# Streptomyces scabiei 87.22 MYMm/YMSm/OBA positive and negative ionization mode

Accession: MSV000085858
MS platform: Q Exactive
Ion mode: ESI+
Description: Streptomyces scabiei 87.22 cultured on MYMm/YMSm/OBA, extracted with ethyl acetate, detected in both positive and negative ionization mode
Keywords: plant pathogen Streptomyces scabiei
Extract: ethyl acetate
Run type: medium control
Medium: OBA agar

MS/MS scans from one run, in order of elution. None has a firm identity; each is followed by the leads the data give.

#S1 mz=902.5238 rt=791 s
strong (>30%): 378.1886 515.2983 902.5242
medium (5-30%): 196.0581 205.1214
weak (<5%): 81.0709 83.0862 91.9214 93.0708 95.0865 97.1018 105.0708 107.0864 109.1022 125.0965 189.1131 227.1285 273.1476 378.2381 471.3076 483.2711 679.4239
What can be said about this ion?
Ion C47H77NNaO14+, likely [M+Na]+ of C47H77NO14; structure open. Estimated probability 0.74.
Peaks: 902.5242 precursor | 515.2983 C28H44NaO7+ | 378.1886 C18H29NNaO6+ | 196.0581 C7H11NNaO4+ | 107.0864 C8H11+ | 81.0709 C6H9+

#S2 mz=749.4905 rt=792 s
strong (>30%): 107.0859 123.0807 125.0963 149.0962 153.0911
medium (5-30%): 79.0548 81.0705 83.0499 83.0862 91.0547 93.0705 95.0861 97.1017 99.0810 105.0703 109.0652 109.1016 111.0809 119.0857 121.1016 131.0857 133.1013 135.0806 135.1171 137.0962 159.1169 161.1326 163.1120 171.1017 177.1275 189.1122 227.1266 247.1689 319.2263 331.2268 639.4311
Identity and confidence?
Low-mass fragments fit 171.1017 C9H15O3+, 163.1120 C11H15O+, 161.1326 C12H17+, 159.1169 C12H15+, 149.0962 C10H13O+, 137.0962 C9H13O+, 135.1171 C10H15+, 135.0806 C9H11O+, 133.1013 C10H13+, 131.0857 C10H11+, 125.0963 C8H13O+, 123.0807 C8H11O+, 121.1016 C9H13+, 119.0857 C9H11+, 111.0809 C7H11O+, 109.1016 C8H13+, 109.0652 C7H9O+, 107.0859 C8H11+, 105.0703 C8H9+, 99.0810 C6H11O+, 97.1017 C7H13+, 95.0861 C7H11+, 93.0705 C7H9+, 91.0547 C7H7+, 83.0862 C6H11+, 81.0705 C6H9+, 79.0548 C6H7+.

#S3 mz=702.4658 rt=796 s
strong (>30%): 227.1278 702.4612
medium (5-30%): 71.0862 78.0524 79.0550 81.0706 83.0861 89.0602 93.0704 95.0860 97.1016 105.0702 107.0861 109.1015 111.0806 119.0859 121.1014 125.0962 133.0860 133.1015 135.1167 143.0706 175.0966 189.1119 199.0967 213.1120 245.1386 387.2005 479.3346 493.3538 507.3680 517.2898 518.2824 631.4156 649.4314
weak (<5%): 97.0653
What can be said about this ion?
Low-mass fragments fit 143.0706 C7H11O3+, 135.1167 C10H15+, 133.1015 C10H13+, 133.0860 C6H13O3+, 125.0962 C8H13O+, 121.1014 C9H13+, 119.0859 C9H11+, 111.0806 C7H11O+, 109.1015 C8H13+, 107.0861 C8H11+, 105.0702 C8H9+, 97.1016 C7H13+, 97.0653 C6H9O+, 95.0860 C7H11+, 93.0704 C7H9+, 89.0602 C4H9O2+, 83.0861 C6H11+.

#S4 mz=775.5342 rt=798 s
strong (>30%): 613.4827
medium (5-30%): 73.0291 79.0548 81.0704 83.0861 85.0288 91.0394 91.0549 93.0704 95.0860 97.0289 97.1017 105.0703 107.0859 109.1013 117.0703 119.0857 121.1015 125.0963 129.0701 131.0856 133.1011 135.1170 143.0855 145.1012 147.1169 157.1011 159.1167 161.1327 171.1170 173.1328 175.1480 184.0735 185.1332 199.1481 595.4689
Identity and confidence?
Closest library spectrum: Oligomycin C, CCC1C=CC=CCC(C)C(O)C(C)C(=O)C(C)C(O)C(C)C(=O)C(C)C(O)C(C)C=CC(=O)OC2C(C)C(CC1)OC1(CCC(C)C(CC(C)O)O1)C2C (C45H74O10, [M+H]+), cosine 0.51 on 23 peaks; too weak to name it. Precursor loses C6H10O5 to 613.4827. Low-mass fragments fit 173.1328 C13H17+, 171.1170 C13H15+, 161.1327 C12H17+, 159.1167 C12H15+, 157.1011 C12H13+, 147.1169 C11H15+, 145.1012 C11H13+, 143.0855 C11H11+, 135.1170 C10H15+, 133.1011 C10H13+, 131.0856 C10H11+, 129.0701 C10H9+, 125.0963 C8H13O+, 121.1015 C9H13+, 119.0857 C9H11+, 117.0703 C9H9+, 109.1013 C8H13+, 107.0859 C8H11+, 105.0703 C8H9+, 97.1017 C7H13+, 97.0289 C5H5O2+, 95.0860 C7H11+, 93.0704 C7H9+, 91.0549 C7H7+, 91.0394 C3H7O3+, 85.0288 C4H5O2+, 83.0861 C6H11+, 81.0704 C6H9+, 79.0548 C6H7+.

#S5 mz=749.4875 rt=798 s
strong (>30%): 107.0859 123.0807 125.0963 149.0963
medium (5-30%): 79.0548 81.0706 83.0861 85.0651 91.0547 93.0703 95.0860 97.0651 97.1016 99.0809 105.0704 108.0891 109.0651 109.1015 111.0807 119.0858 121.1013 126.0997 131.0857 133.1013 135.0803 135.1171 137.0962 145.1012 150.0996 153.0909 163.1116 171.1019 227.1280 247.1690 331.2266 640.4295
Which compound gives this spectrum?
Low-mass fragments fit 171.1019 C9H15O3+, 163.1116 C11H15O+, 149.0963 C10H13O+, 145.1012 C11H13+, 137.0962 C9H13O+, 135.1171 C10H15+, 135.0803 C9H11O+, 133.1013 C10H13+, 131.0857 C10H11+, 125.0963 C8H13O+, 123.0807 C8H11O+, 121.1013 C9H13+, 119.0858 C9H11+, 111.0807 C7H11O+, 109.1015 C8H13+, 109.0651 C7H9O+, 107.0859 C8H11+, 105.0704 C8H9+, 99.0809 C6H11O+, 97.1016 C7H13+, 97.0651 C6H9O+, 95.0860 C7H11+, 93.0703 C7H9+, 91.0547 C7H7+, 85.0651 C5H9O+, 83.0861 C6H11+, 79.0548 C6H7+.

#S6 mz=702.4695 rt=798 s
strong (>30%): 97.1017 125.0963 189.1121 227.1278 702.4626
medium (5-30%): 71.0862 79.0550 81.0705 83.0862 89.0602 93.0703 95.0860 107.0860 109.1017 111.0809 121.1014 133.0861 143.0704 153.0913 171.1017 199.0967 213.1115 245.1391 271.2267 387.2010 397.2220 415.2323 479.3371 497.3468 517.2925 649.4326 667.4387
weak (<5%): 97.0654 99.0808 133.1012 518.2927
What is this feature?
Formula candidates: C37H69NO9P+ (score 0.51, explains 84%). Top candidate: [M+H]+ of C37H68NO9P. Assuming C37H69NO9P+: fragment formulas: 517.2925 C26H46O8P+, 479.3371 C28H47O6+, 271.2267 C16H31O3+, 245.1391 C12H21O5+, 227.1278 C12H19O4+, 199.0967 C10H15O4+, 189.1121 C9H17O4+, 171.1017 C9H15O3+, 153.0913 C9H13O2+, 143.0704 C7H11O3+, 133.1012 C10H13+, 125.0963 C8H13O+, 121.1014 C9H13+, 111.0809 C7H11O+, 109.1017 C8H13+, 107.0860 C8H11+, 99.0808 C6H11O+, 97.1017 C7H13+, 97.0654 C6H9O+, 95.0860 C7H11+, 93.0703 C7H9+, 83.0862 C6H11+, 81.0705 C6H9+, 79.0550 C6H7+, 71.0862 C5H11+.

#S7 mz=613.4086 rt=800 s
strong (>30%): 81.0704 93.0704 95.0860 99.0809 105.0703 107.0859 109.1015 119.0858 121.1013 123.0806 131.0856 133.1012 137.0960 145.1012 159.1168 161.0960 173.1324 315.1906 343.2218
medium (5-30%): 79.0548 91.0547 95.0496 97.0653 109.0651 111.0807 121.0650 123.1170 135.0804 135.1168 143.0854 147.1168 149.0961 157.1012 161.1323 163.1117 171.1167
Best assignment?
Ion C37H57O7+, likely [M+H]+ of C37H56O7; structure open. Estimated probability 0.81.
Peaks: 173.1324 C13H17+ | 171.1167 C13H15+ | 163.1117 C11H15O+ | 161.1323 C12H17+ | 161.0960 C11H13O+ | 159.1168 C12H15+ | 157.1012 C12H13+ | 149.0961 C10H13O+ | 147.1168 C11H15+ | 145.1012 C11H13+ | 143.0854 C11H11+ | 137.0960 C9H13O+ | 135.1168 C10H15+ | 135.0804 C9H11O+ | 133.1012 C10H13+ | 131.0856 C10H11+ | 123.1170 C9H15+ | 123.0806 C8H11O+ | 121.1013 C9H13+ | 121.0650 C8H9O+ | 119.0858 C9H11+ | 111.0807 C7H11O+ | 109.1015 C8H13+ | 109.0651 C7H9O+ | 107.0859 C8H11+ | 105.0703 C8H9+ | 99.0809 C6H11O+ | 97.0653 C6H9O+ | 95.0860 C7H11+ | 95.0496 C6H7O+ | 93.0704 C7H9+ | 91.0547 C7H7+ | 81.0704 C6H9+ | 79.0548 C6H7+

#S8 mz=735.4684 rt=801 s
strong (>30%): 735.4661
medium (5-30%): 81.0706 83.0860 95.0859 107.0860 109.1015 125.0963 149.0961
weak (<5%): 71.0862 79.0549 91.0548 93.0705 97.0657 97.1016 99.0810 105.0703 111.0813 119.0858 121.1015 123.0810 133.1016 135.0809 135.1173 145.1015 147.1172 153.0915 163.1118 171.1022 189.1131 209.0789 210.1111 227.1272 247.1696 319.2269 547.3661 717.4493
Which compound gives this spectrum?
Ion C41H67O11+, likely [M+H]+ of C41H66O11; structure open. This scan alone may not settle the call. Estimated probability 0.73.
Peaks: 735.4661 precursor | 319.2269 C20H31O3+ | 247.1696 C16H23O2+ | 189.1131 C9H17O4+ | 171.1022 C9H15O3+ | 163.1118 C11H15O+ | 153.0915 C9H13O2+ | 149.0961 C10H13O+ | 147.1172 C11H15+ | 145.1015 C11H13+ | 135.1173 C10H15+ | 135.0809 C9H11O+ | 133.1016 C10H13+ | 125.0963 C8H13O+ | 123.0810 C8H11O+ | 121.1015 C9H13+ | 119.0858 C9H11+ | 111.0813 C7H11O+ | 109.1015 C8H13+ | 107.0860 C8H11+ | 105.0703 C8H9+ | 99.0810 C6H11O+ | 97.1016 C7H13+ | 97.0657 C6H9O+ | 95.0859 C7H11+ | 93.0705 C7H9+ | 91.0548 C7H7+ | 83.0860 C6H11+ | 81.0706 C6H9+ | 79.0549 C6H7+ | 71.0862 C5H11+

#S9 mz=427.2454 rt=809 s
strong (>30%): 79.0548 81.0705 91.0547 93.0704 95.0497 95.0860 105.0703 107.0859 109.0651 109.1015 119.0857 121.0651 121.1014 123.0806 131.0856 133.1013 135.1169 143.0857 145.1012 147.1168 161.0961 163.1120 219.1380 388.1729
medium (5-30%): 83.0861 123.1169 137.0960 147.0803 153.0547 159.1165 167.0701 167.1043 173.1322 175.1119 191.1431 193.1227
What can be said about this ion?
Best ion formula, uncertain: C24H36NaO5+. The call may need more than this one scan. Estimated probability 0.59.
Peaks: 219.1380 C14H19O2+ | 193.1227 C12H17O2+ | 191.1431 C13H19O+ | 175.1119 C12H15O+ | 173.1322 C13H17+ | 167.1043 C8H16NaO2+ | 167.0701 C9H11O3+ | 163.1120 C11H15O+ | 161.0961 C11H13O+ | 159.1165 C12H15+ | 153.0547 C8H9O3+ | 147.1168 C11H15+ | 147.0803 C10H11O+ | 145.1012 C11H13+ | 143.0857 C11H11+ | 137.0960 C9H13O+ | 135.1169 C10H15+ | 133.1013 C10H13+ | 131.0856 C10H11+ | 123.1169 C9H15+ | 123.0806 C8H11O+ | 121.1014 C9H13+ | 121.0651 C8H9O+ | 119.0857 C9H11+ | 109.1015 C8H13+ | 109.0651 C7H9O+ | 107.0859 C8H11+ | 105.0703 C8H9+ | 95.0860 C7H11+ | 95.0497 C6H7O+ | 93.0704 C7H9+ | 91.0547 C7H7+ | 83.0861 C6H11+ | 81.0705 C6H9+ | 79.0548 C6H7+

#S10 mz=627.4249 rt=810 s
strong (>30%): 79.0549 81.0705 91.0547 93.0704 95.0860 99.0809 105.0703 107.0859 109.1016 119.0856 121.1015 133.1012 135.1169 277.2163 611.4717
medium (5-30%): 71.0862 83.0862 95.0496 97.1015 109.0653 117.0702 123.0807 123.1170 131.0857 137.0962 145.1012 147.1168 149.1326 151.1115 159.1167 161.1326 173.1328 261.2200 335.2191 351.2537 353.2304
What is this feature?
Formula candidates: C38H59O7+ (score 0.69, explains 81%). Top candidate: [M+H]+ of C38H58O7. Assuming C38H59O7+: main product ions: 351.2537 C21H35O4+, 277.2163 C18H29O2+, 173.1328 C13H17+, 161.1326 C12H17+, 159.1167 C12H15+, 151.1115 C10H15O+, 149.1326 C11H17+, 147.1168 C11H15+, 145.1012 C11H13+, 137.0962 C9H13O+, 135.1169 C10H15+, 133.1012 C10H13+, 131.0857 C10H11+, 123.1170 C9H15+, 123.0807 C8H11O+, 121.1015 C9H13+, 119.0856 C9H11+, 117.0702 C9H9+, 109.1016 C8H13+, 109.0653 C7H9O+, 107.0859 C8H11+, 105.0703 C8H9+, 99.0809 C6H11O+, 97.1015 C7H13+, 95.0860 C7H11+, 95.0496 C6H7O+, 93.0704 C7H9+, 91.0547 C7H7+, 83.0862 C6H11+, 81.0705 C6H9+, 79.0549 C6H7+, 71.0862 C5H11+.

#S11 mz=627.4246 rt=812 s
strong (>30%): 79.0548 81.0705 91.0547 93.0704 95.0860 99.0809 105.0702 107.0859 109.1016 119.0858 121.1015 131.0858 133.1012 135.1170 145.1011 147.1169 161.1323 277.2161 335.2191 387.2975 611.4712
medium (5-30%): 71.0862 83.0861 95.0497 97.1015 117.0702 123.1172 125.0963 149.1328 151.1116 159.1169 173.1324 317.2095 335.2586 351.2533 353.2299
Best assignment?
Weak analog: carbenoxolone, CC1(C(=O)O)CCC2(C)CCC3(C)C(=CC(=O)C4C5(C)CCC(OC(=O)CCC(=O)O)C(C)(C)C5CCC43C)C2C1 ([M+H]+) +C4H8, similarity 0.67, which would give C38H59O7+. Formula candidates: C38H59O7+ (score 0.65, explains 87%). Top candidate: [M+H]+ of C38H58O7. Assuming C38H59O7+: assigned ions: 351.2533 C21H35O4+, 335.2586 C21H35O3+, 277.2161 C18H29O2+, 173.1324 C13H17+, 161.1323 C12H17+, 159.1169 C12H15+, 151.1116 C10H15O+, 149.1328 C11H17+, 147.1169 C11H15+, 145.1011 C11H13+, 135.1170 C10H15+, 133.1012 C10H13+, 131.0858 C10H11+, 125.0963 C8H13O+, 123.1172 C9H15+, 121.1015 C9H13+, 119.0858 C9H11+, 117.0702 C9H9+, 109.1016 C8H13+, 107.0859 C8H11+, 105.0702 C8H9+, 99.0809 C6H11O+, 97.1015 C7H13+, 95.0860 C7H11+, 95.0497 C6H7O+, 93.0704 C7H9+, 91.0547 C7H7+, 83.0861 C6H11+, 81.0705 C6H9+, 79.0548 C6H7+, 71.0862 C5H11+.

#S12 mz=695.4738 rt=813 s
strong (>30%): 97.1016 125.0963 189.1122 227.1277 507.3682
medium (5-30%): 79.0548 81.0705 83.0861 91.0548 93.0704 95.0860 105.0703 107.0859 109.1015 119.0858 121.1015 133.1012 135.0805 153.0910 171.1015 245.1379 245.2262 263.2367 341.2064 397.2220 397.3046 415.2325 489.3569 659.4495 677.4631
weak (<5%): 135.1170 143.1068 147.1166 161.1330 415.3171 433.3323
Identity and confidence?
Formula candidates: C39H67O10+ (score 0.85, explains 85%); C40H63N4O6+ (score 0.15, explains 87%). Top candidate: [M+H]+ of C39H66O10. Assuming C39H67O10+: fragment formulas: 677.4631 C39H65O9+, 507.3682 C30H51O6+, 433.3323 C27H45O4+, 415.2325 C21H35O8+, 397.2220 C21H33O7+, 263.2367 C18H31O+, 245.2262 C18H29+, 245.1379 C12H21O5+, 227.1277 C12H19O4+, 189.1122 C9H17O4+, 171.1015 C9H15O3+, 161.1330 C12H17+, 153.0910 C9H13O2+, 147.1166 C11H15+, 143.1068 C8H15O2+, 135.1170 C10H15+, 135.0805 C9H11O+, 133.1012 C10H13+, 125.0963 C8H13O+, 121.1015 C9H13+, 119.0858 C9H11+, 109.1015 C8H13+, 107.0859 C8H11+, 105.0703 C8H9+, 97.1016 C7H13+, 95.0860 C7H11+, 93.0704 C7H9+, 91.0548 C7H7+, 83.0861 C6H11+, 81.0705 C6H9+, 79.0548 C6H7+.

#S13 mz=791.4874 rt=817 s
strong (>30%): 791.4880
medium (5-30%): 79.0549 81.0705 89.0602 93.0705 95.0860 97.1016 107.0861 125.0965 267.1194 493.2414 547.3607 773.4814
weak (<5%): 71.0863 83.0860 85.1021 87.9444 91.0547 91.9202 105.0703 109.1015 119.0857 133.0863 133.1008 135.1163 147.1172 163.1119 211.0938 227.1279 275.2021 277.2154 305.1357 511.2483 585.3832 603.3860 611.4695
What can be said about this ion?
Low-mass fragments fit 163.1119 C11H15O+, 147.1172 C11H15+, 133.0863 C6H13O3+, 125.0965 C8H13O+, 119.0857 C9H11+, 109.1015 C8H13+, 107.0861 C8H11+, 105.0703 C8H9+, 97.1016 C7H13+, 95.0860 C7H11+, 93.0705 C7H9+, 91.0547 C7H7+, 89.0602 C4H9O2+, 83.0860 C6H11+, 81.0705 C6H9+.

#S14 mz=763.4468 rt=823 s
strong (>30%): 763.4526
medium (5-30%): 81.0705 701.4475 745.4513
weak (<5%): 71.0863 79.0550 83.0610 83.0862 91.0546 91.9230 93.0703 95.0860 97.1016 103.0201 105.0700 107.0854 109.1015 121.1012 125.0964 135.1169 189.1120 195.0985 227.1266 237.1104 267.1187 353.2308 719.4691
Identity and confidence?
Low-mass fragments fit 135.1169 C10H15+, 125.0964 C8H13O+, 121.1012 C9H13+, 109.1015 C8H13+, 107.0854 C8H11+, 105.0700 C8H9+, 97.1016 C7H13+, 95.0860 C7H11+, 93.0703 C7H9+, 91.0546 C7H7+, 83.0610 C4H7N2+, 81.0705 C6H9+.

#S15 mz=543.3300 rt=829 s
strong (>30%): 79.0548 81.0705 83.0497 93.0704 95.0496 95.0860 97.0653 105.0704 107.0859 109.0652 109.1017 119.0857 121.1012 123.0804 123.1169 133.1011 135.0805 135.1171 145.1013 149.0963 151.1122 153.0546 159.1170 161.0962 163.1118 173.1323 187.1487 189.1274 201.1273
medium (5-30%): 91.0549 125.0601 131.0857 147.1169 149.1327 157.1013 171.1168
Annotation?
Ion C32H47O7+, likely [M+H]+ of C32H46O7; structure open. Estimated probability 0.81.
Peaks: 201.1273 C14H17O+ | 189.1274 C13H17O+ | 187.1487 C14H19+ | 173.1323 C13H17+ | 171.1168 C13H15+ | 163.1118 C11H15O+ | 161.0962 C11H13O+ | 159.1170 C12H15+ | 157.1013 C12H13+ | 153.0546 C8H9O3+ | 151.1122 C10H15O+ | 149.1327 C11H17+ | 149.0963 C10H13O+ | 147.1169 C11H15+ | 145.1013 C11H13+ | 135.1171 C10H15+ | 135.0805 C9H11O+ | 133.1011 C10H13+ | 131.0857 C10H11+ | 125.0601 C7H9O2+ | 123.1169 C9H15+ | 123.0804 C8H11O+ | 121.1012 C9H13+ | 119.0857 C9H11+ | 109.1017 C8H13+ | 109.0652 C7H9O+ | 107.0859 C8H11+ | 105.0704 C8H9+ | 97.0653 C6H9O+ | 95.0860 C7H11+ | 95.0496 C6H7O+ | 93.0704 C7H9+ | 91.0549 C7H7+ | 83.0497 C5H7O+ | 81.0705 C6H9+ | 79.0548 C6H7+

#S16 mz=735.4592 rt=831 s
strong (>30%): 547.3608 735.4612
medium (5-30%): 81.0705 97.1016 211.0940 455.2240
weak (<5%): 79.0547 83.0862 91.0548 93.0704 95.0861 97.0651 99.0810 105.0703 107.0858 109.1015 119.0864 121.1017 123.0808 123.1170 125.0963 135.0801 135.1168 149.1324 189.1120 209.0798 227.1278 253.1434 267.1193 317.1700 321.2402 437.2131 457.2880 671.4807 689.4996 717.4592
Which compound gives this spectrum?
Low-mass fragments fit 125.0963 C8H13O+, 109.1015 C8H13+, 107.0858 C8H11+, 97.1016 C7H13+, 95.0861 C7H11+, 93.0704 C7H9+.
